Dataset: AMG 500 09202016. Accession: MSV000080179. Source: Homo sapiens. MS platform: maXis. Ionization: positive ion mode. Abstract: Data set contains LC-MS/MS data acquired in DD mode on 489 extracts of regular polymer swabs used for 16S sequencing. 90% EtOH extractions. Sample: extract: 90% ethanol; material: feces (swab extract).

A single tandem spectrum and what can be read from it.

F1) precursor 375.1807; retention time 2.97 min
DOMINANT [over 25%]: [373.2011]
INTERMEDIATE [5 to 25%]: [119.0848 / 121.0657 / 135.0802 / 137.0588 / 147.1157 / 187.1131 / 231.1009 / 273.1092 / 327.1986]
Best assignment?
Best ion formula, uncertain: C21H27O6+. This scan alone may not settle the call. Much of the strong signal is not assigned to this ion.
